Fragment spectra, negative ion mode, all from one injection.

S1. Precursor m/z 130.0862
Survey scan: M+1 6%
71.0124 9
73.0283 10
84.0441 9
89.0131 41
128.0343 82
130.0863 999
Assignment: Precursor loses C2H6O to 84.0441, C3H9N to 71.0124. Observed at 23 s. Collision energy 30.

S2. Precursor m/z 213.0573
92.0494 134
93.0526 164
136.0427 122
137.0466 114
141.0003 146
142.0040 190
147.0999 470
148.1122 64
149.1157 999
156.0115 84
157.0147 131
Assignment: No annotation. The spectrum may be mixed. Observed at 135 s. Collision energy 30.

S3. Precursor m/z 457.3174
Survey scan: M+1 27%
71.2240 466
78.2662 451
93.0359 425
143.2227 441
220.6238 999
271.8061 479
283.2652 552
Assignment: Tentative composition C25H45O7-. Much of the strong signal is not assigned to this ion. Observed at 189 s. Collision energy 30.

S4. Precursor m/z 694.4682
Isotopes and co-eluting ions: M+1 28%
108.3667 26
199.1699 383 C12H23O2-
213.1856 999 C13H25O2-
620.4281 375 C32H63NO8P- (C3H6O2 lost)
Assignment: Ion formula C35H69NO10P-; adduct and structure open. Likely class: Glycerophospholipids. Estimated probability 0.97. Observed at 208 s. Collision energy 30.

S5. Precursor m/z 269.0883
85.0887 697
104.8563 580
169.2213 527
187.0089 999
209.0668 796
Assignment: Tentative composition C9H17O9-. Observed at 512 s. Collision energy 30.

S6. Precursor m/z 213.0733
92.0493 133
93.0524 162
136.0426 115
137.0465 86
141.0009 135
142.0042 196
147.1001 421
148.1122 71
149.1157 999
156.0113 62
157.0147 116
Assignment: No annotation. The spectrum may be mixed. Observed at 641 s. Collision energy 30.

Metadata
Organism or sample type: Homo sapiens
MS platform: Thermo Q Exactive HF hybrid Orbitrap
Study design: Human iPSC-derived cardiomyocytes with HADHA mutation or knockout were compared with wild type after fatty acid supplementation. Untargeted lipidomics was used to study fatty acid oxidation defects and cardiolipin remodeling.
This injection: genotype: wild type; time: 12 days; mass range: lowmz; treatment: fatty acid supplementation; material: iPSC-derived cardiomyocytes; method: reversed phase C18, negative mode
Dataset: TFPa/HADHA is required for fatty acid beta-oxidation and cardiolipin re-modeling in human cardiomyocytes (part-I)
